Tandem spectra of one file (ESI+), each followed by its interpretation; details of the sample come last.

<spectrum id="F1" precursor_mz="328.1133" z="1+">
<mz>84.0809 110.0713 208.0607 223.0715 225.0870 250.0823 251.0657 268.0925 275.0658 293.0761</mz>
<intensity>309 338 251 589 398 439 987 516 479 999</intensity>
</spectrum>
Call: Reads as metal adduct ion. Eluted at 21 s.

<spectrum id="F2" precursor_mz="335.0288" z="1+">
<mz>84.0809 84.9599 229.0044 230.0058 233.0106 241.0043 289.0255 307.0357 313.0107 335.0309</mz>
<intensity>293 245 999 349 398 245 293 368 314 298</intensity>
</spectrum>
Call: By mass alone: 84.0809 C5H10N+. Commonly read as 84.0809 (lysine or pipecolate immonium), though other structures fit. Formula: undetermined. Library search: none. Eluted at 17 s.

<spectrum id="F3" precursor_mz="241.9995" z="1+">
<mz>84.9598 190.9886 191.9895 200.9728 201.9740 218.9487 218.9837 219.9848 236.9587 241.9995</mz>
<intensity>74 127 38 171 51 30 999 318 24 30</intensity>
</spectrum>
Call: Reads as inorganic or metal-containing ion. Eluted at 15 s.

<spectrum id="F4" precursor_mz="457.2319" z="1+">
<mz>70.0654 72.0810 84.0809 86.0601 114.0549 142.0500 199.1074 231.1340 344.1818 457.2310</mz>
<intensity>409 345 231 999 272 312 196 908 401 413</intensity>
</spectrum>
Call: C20H33N4O8+; most likely C20H32N4O8 as [M+H]+. No structure assigned. This scan alone may not settle the call. Eluted at 28 s.
Peak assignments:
  m/z 457.2310 C20H33N4O8+ precursor
  m/z 344.1818 C15H26N3O6+ (C5H7NO2 lost)
  m/z 231.1340 C10H19N2O4+
  m/z 199.1074 C9H15N2O3+
  m/z 142.0500 C6H8NO3+
  m/z 114.0549 C5H8NO2+
  m/z 86.0601 C4H8NO+
  m/z 84.0809 C5H10N+
  m/z 72.0810 C4H10N+
  m/z 70.0654 C4H8N+

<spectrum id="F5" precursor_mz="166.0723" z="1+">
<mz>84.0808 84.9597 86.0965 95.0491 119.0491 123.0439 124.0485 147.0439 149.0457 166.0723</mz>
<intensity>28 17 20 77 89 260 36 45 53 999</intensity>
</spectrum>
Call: Ion formula probably C6H8N5O+. Eluted at 22 s.

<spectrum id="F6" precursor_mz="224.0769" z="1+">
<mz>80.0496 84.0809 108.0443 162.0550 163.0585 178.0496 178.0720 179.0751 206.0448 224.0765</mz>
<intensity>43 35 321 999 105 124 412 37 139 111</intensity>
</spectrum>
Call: Composition C8H10N5O3+; not identified further. This scan alone may not settle the call. Eluted at 29 s.

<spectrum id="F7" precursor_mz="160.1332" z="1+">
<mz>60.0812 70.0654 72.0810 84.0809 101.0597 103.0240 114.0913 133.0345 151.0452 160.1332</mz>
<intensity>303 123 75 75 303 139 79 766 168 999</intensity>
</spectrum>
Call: Composition C8H18NO2+; not identified further. This scan alone may not settle the call. Eluted at 18 s.

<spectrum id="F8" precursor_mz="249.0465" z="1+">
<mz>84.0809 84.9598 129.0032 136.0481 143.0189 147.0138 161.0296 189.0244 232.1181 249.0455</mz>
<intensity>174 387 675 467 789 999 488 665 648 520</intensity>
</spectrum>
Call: Formula: undetermined. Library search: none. Eluted at 17 s.

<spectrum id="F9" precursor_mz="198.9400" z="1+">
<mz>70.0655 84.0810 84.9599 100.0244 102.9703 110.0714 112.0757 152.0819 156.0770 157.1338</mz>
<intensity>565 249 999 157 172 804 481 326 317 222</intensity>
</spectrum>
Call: Reads as inorganic or metal-containing ion. This scan alone may not settle the call. Eluted at 18 s.

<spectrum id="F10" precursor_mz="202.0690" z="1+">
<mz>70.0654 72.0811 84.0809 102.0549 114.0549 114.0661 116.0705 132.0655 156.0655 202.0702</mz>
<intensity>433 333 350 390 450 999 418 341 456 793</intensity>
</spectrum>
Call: Ion formula probably C8H12NO5+. Eluted at 19 s.
Peak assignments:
  m/z 202.0702 C8H12NO5+ precursor
  m/z 156.0655 C7H10NO3+ (CH2O2 lost)
  m/z 132.0655 C5H10NO3+ (C3H2O2 lost)
  m/z 116.0705 C5H10NO2+ (C3H2O3 lost)
  m/z 114.0549 C5H8NO2+ (C3H4O3 lost)
  m/z 102.0549 C4H8NO2+ (C4H4O3 lost)
  m/z 84.0809 C5H10N+ (C3H2O5 lost)
  m/z 72.0811 C4H10N+ (C4H2O5 lost)
  m/z 70.0654 C4H8N+ (C4H4O5 lost)

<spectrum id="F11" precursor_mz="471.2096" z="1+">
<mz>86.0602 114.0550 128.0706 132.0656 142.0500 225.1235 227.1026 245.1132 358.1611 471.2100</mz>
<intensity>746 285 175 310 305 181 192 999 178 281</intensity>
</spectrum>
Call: By mass alone: 142.0500 C6H8NO3+, 132.0656 C5H10NO3+, 114.0550 C5H8NO2+, 86.0602 C4H8NO+. Formula: undetermined. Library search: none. Eluted at 19 s.

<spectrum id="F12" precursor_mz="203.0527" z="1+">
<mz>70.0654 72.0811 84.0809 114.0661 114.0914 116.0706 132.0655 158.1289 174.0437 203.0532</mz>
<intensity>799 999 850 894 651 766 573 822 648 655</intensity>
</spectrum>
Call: Formula: undetermined. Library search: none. Eluted at 17 s.

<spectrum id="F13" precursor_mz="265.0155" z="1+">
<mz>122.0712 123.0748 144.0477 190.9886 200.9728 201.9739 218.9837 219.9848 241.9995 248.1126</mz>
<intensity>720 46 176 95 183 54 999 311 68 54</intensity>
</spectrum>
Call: Probably not a sample metabolite as such: calcium adduct ion, CaC12H10O3Na+. This scan alone may not settle the call. Eluted at 15 s.

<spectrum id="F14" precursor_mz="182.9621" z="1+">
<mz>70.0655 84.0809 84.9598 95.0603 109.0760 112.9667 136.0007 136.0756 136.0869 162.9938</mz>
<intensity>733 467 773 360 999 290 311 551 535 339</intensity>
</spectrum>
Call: Formula: undetermined. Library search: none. Eluted at 15 s.

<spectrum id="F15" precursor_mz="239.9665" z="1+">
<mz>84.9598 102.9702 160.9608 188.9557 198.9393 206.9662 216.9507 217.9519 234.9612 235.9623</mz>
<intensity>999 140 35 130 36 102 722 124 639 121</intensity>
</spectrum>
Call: Reads as inorganic or metal-containing ion. Eluted at 16 s.

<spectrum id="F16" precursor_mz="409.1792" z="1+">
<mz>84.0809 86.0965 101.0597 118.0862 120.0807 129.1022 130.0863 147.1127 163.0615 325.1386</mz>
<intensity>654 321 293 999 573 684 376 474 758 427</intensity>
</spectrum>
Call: C16H29N2O10+; most likely C16H28N2O10 as [M+H]+. No structure assigned. This scan alone may not settle the call. Eluted at 22 s.
Peak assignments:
  m/z 325.1386 C15H21N2O6+ (CH8O4 lost)
  m/z 147.1127 C6H15N2O2+
  m/z 130.0863 C6H12NO2+
  m/z 129.1022 C6H13N2O+
  m/z 120.0807 C8H10N+
  m/z 118.0862 C5H12NO2+
  m/z 101.0597 C5H9O2+
  m/z 86.0965 C5H12N+
  m/z 84.0809 C5H10N+

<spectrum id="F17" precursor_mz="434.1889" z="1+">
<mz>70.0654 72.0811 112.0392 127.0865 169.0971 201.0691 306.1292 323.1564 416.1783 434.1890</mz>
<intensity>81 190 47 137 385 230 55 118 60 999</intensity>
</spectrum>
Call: C17H32N5O4S2+; most likely C17H31N5O4S2 as [M+H]+. No structure assigned. Likely class: Carboxylic acids and derivatives. Eluted at 26 s.
Peak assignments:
  m/z 434.1890 C17H32N5O4S2+ precursor
  m/z 416.1783 C17H30N5O3S2+ (H2O lost)
  m/z 323.1564 C12H27N4O2S2+ (C5H5NO2 lost)
  m/z 306.1292 C12H24N3O2S2+ (C5H8N2O2 lost)
  m/z 169.0971 C8H13N2O2+
  m/z 127.0865 C6H11N2O+
  m/z 112.0392 C5H6NO2+
  m/z 72.0811 C4H10N+
  m/z 70.0654 C4H8N+

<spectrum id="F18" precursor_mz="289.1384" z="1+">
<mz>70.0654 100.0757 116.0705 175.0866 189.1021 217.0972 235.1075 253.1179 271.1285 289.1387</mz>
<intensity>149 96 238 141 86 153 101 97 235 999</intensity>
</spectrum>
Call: C12H21N2O6+; most likely C12H20N2O6 as [M+H]+. No structure assigned. Likely class: Diazines. This scan alone may not settle the call. Eluted at 23 s.
Peak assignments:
  m/z 289.1387 C12H21N2O6+ precursor
  m/z 271.1285 C12H19N2O5+ (H2O lost)
  m/z 253.1179 C12H17N2O4+ (2 H2O lost)
  m/z 235.1075 C12H15N2O3+ (3 H2O lost)
  m/z 217.0972 C12H13N2O2+ (H8O4 lost)
  m/z 189.1021 C11H13N2O+ (CH8O5 lost)
  m/z 175.0866 C10H11N2O+ (C2H10O5 lost)
  m/z 116.0705 C5H10NO2+ (C7H11NO4 lost)
  m/z 100.0757 C5H10NO+ (C7H11NO5 lost)
  m/z 70.0654 C4H8N+

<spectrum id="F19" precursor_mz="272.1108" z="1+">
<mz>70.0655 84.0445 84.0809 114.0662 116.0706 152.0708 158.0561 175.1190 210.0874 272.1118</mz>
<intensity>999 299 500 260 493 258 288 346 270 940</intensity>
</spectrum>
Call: Ion formula probably C12H18NO6+. This scan alone may not settle the call. Eluted at 19 s.
Peak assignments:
  m/z 272.1118 C12H18NO6+ precursor
  m/z 152.0708 C8H10NO2+ (C4H8O4 lost)
  m/z 116.0706 C5H10NO2+ (C7H8O4 lost)
  m/z 84.0809 C5H10N+ (C7H8O6 lost)
  m/z 84.0445 C4H6NO+ (C8H12O5 lost)
  m/z 70.0655 C4H8N+

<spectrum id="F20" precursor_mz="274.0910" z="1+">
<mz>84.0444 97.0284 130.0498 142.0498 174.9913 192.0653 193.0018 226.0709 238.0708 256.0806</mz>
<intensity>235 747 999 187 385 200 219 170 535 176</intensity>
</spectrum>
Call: Ion formula probably C9H17NNaO7+. This spectrum alone may not be enough to confirm it. Eluted at 22 s.
Peak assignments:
  m/z 256.0806 C9H15NNaO6+ (H2O lost)
  m/z 142.0498 C6H8NO3+ (C3H9NaO4 lost)
  m/z 130.0498 C5H8NO3+ (C4H9NaO4 lost)
  m/z 97.0284 C5H5O2+ (C4H12NNaO5 lost)
  m/z 84.0444 C4H6NO+ (C5H11NaO6 lost)
Candidates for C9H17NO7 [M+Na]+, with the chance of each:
  CC(NC(C=O)C(O)C(O)C(O)CO)C(=O)O 0.40
  something else 0.60

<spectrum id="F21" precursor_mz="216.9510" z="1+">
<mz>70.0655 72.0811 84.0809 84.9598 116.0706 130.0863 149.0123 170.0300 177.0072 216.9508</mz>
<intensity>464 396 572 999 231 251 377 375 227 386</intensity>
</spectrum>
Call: Formula: undetermined. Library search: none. Eluted at 18 s.

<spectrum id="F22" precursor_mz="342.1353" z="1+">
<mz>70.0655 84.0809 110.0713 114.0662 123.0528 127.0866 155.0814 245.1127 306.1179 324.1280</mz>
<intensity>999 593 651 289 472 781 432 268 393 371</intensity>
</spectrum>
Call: By mass alone: 84.0809 C5H10N+, 70.0655 C4H8N+. Commonly read as 84.0809 (lysine or pipecolate immonium), 70.0655 (proline immonium), though other structures fit. Formula: undetermined. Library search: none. Eluted at 21 s.

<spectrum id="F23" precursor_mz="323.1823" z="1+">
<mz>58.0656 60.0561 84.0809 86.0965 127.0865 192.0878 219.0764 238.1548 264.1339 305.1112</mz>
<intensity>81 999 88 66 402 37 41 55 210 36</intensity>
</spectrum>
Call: Ion formula probably C14H23N6O3+. Eluted at 23 s.
Peak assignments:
  m/z 264.1339 C13H18N3O3+ (CH5N3 lost)
  m/z 238.1548 C12H20N3O2+ (C2H3N3O lost)
  m/z 219.0764 C11H11N2O3+ (C3H12N4 lost)
  m/z 127.0865 C6H11N2O+ (C8H12N4O2 lost)
  m/z 86.0965 C5H12N+
  m/z 84.0809 C5H10N+
  m/z 58.0656 C3H8N+

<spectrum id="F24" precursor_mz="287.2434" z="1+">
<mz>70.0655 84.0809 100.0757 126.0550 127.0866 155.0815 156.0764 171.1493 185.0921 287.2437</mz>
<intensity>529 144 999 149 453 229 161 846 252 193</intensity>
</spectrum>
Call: Tentatively N1,N12-Diacetylspermine, CC(=O)NCCCNCCCCNCCCNC(C)=O (C14H30N4O2, [M+H]+). This scan alone may not settle the call. Eluted at 18 s.
Peak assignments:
  m/z 287.2437 C14H31N4O2+ precursor
  m/z 171.1493 C9H19N2O+ (C5H12N2O lost)
  m/z 156.0764 C6H10N3O2+ (C8H21N lost)
  m/z 155.0815 C7H11N2O2+ (C7H20N2 lost)
  m/z 127.0866 C6H11N2O+ (C8H20N2O lost)
  m/z 126.0550 C6H8NO2+ (C8H23N3 lost)
  m/z 100.0757 C5H10NO+ (C9H21N3O lost)
  m/z 84.0809 C5H10N+
  m/z 70.0655 C4H8N+
Candidates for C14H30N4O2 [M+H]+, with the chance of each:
  N1,N12-Diacetylspermine, CC(=O)NCCCNCCCCNCCCNC(C)=O 0.64
  something else 0.36

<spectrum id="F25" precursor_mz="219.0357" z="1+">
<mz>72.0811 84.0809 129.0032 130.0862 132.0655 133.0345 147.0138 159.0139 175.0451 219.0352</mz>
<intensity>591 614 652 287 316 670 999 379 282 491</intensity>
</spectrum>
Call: Neutral losses: CO2 to 175.0451, C2H4O2 to 159.0139, C3H2O3 to 133.0345. Formula: undetermined. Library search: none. Eluted at 19 s.

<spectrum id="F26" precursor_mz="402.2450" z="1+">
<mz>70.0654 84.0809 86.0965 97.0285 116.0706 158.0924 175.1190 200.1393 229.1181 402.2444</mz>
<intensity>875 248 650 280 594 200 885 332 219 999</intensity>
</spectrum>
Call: C16H32N7O5+; most likely C16H31N7O5 as [M+H]+. No structure assigned. Likely class: Polypeptides. Eluted at 23 s.
Peak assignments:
  m/z 402.2444 C16H32N7O5+ precursor
  m/z 229.1181 C10H17N2O4+ (C6H15N5O lost)
  m/z 200.1393 C9H18N3O2+
  m/z 175.1190 C6H15N4O2+
  m/z 158.0924 C6H12N3O2+
  m/z 116.0706 C5H10NO2+
  m/z 97.0285 C5H5O2+
  m/z 86.0965 C5H12N+
  m/z 84.0809 C5H10N+
  m/z 70.0654 C4H8N+
Candidates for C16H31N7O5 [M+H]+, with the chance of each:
  Asn-Leu-Arg, CC(C)CC(NC(=O)C(N)CC(N)=O)C(=O)NC(CCCN=C(N)N)C(=O)O 0.10
  asparagylisoleucylarginine, CCC(C)C(NC(=O)C(N)CC(N)=O)C(=O)NC(CCCN=C(N)N)C(=O)O 0.07
  something else 0.83

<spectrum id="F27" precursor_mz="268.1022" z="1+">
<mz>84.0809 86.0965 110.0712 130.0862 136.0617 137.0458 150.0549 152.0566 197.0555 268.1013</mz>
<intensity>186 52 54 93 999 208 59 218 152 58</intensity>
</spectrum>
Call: Likely Adenosine, Nc1ncnc2c1ncn2C1OC(CO)C(O)C1O (C10H13N5O4, [M+H]+). Likely class: Purine nucleosides. Eluted at 24 s.
Peak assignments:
  m/z 268.1013 C10H14N5O4+ precursor
  m/z 197.0555 C8H9N2O4+ (C2H5N3 lost)
  m/z 152.0566 C5H6N5O+ (C5H8O3 lost)
  m/z 150.0549 C8H8NO2+ (C2H6N4O2 lost)
  m/z 137.0458 C5H5N4O+ (C5H9NO3 lost)
  m/z 136.0617 C5H6N5+ protonated adenine
  m/z 130.0862 C6H12NO2+ (C4H2N4O2 lost)
  m/z 110.0712 C5H8N3+ (C5H6N2O4 lost)
  m/z 84.0809 C5H10N+ (C5H4N4O4 lost)
Candidates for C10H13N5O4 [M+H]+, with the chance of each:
  Adenosine, Nc1ncnc2c1ncn2C1OC(CO)C(O)C1O 0.71
  something else 0.29

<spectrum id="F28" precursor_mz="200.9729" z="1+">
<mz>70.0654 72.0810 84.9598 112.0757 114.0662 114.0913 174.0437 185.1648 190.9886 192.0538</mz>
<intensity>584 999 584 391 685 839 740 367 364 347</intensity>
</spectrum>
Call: Formula: undetermined. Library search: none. Eluted at 16 s.

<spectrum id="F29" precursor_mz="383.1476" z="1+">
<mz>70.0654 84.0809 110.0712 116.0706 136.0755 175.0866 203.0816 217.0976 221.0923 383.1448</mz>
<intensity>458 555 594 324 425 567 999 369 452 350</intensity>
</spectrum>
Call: Ion formula probably C17H23N2O8+. Eluted at 27 s.
Peak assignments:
  m/z 383.1448 C17H23N2O8+ precursor
  m/z 221.0923 C11H13N2O3+ (C6H10O5 lost)
  m/z 217.0976 C12H13N2O2+ (C5H10O6 lost)
  m/z 203.0816 C11H11N2O2+ (C6H12O6 lost)
  m/z 175.0866 C10H11N2O+
  m/z 136.0755 C8H10NO+
  m/z 116.0706 C5H10NO2+
  m/z 84.0809 C5H10N+
  m/z 70.0654 C4H8N+

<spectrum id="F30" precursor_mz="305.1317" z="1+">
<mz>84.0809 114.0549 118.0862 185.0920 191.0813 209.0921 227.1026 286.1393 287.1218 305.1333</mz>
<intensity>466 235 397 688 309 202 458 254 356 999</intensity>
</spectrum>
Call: Ion formula probably C12H21N2O7+. Eluted at 21 s.
Peak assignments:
  m/z 305.1333 C12H21N2O7+ precursor
  m/z 227.1026 C10H15N2O4+ (C2H6O3 lost)
  m/z 209.0921 C10H13N2O3+ (C2H8O4 lost)
  m/z 191.0813 C10H11N2O2+ (C2H10O5 lost)
  m/z 185.0920 C8H13N2O3+ (C4H8O4 lost)
  m/z 118.0862 C5H12NO2+ (C7H9NO5 lost)
  m/z 114.0549 C5H8NO2+ (C7H13NO5 lost)
  m/z 84.0809 C5H10N+

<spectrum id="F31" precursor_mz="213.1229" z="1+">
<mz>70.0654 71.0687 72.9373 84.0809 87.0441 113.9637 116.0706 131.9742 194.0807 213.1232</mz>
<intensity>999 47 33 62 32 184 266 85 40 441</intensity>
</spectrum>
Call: Likely Pro-Pro, O=C(O)C1CCCN1C(=O)C1CCCN1 or a close isomer (C10H16N2O3, [M+H]+). Likely class: Carboxylic acids and derivatives. Eluted at 23 s.
Peak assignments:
  m/z 213.1232 C10H17N2O3+ precursor
  m/z 116.0706 C5H10NO2+ (C5H7NO lost)
  m/z 84.0809 C5H10N+ (C5H7NO3 lost)
  m/z 70.0654 C4H8N+ (C6H9NO3 lost)
Candidates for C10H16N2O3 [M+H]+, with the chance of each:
  Pro-Pro, O=C(O)C1CCCN1C(=O)C1CCCN1 0.71
  something else 0.29

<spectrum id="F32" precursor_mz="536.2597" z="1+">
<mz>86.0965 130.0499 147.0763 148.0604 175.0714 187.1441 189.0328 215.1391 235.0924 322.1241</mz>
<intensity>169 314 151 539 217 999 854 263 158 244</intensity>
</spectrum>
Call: Ion formula probably C22H39KN7O6+. Another ion of the same compound would help confirm this. Eluted at 29 s.
Peak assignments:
  m/z 187.1441 C9H19N2O2+
  m/z 148.0604 C5H10NO4+
  m/z 147.0763 C5H11N2O3+
  m/z 86.0965 C5H12N+

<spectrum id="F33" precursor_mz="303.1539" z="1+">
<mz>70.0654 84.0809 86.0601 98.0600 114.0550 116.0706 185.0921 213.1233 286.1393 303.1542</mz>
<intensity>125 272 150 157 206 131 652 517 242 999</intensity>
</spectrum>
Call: By mass alone: 116.0706 C5H10NO2+, 114.0550 C5H8NO2+, 86.0601 C4H8NO+, 84.0809 C5H10N+, 70.0654 C4H8N+. Commonly read as 84.0809 (lysine or pipecolate immonium), 70.0654 (proline immonium), though other structures fit. Ranked ion formulas (unconfirmed): C13H23N2O6+ (score 0.14, explains 82%). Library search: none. Eluted at 17 s.

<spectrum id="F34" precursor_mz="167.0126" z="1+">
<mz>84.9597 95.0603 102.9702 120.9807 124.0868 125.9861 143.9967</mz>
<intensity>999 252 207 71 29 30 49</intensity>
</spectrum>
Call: Probably not a sample metabolite as such: calcium adduct ion, CaC5H7N2O2+. Eluted at 16 s.

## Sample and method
Sample origin: Mus musculus
Acquired on: Q Exactive
Study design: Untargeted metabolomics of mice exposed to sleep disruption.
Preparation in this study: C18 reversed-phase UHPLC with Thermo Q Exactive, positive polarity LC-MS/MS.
This injection: strain: C57BL/6N; treatment: sleep disruption (group not specified); method: C18 reversed-phase UHPLC, positive mode, Q Exactive
Dataset: ONR MouseStudy
Keywords: Sleep disruption
